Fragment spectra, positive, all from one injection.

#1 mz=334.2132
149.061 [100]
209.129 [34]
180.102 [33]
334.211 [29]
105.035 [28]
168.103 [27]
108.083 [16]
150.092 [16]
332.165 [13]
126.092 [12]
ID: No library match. No confident formula. By mass alone: 108.083 C7H10N+. RT 203 s.

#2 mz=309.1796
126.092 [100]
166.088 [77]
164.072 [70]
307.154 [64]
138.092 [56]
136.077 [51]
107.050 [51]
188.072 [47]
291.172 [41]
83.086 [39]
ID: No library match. Formula candidates: C11H25N4O6+ (69% of fragment height). By mass alone: 83.086 C6H11+. RT 205 s.

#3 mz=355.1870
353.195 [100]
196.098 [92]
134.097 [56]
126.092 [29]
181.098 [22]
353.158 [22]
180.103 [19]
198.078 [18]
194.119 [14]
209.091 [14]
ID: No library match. No confident formula. By mass alone: 134.097 C9H12N+. RT 209 s.

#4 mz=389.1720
206.083 [100] <C11H12NO3+>
178.088 [85] <C10H12NO2+>
180.103 [64] <C10H14NO2+>
387.238 [36]
371.159 [35]
224.093 [31] <C11H14NO4+>
245.072 [28]
263.081 [28] <C13H13NO5+•>
247.145 [27] <C14H19N2O2+>
150.093 [25] <C9H12NO+>
ID: Ion formula probably C20H25N2O6+. Estimated probability 0.53. RT 209 s.

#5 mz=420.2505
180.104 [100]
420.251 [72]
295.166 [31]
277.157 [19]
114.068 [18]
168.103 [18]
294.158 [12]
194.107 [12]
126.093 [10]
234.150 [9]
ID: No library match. No confident formula. By mass alone: 126.093 C7H12NO+. RT 214 s.

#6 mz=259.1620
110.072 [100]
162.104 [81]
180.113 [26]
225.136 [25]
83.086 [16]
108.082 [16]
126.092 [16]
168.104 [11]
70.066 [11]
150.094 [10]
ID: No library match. No confident formula. By mass alone: 108.082 C7H10N+, 70.066 C4H8N+. RT 215 s.

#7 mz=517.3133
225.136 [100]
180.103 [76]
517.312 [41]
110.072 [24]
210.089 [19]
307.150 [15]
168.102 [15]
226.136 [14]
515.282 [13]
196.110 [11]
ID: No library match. No confident formula. RT 217 s.

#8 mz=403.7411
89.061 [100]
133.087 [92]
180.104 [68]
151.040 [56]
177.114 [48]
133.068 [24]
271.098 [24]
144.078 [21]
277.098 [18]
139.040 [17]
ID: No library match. No confident formula. By mass alone: 89.061 C4H9O2+. Possible markers: 89.061 (polyethylene glycol unit). RT 218 s.

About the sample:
Organism: Homo sapiens
Instrument: impact
Method: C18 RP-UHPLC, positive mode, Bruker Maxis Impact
Material: Stool
Title: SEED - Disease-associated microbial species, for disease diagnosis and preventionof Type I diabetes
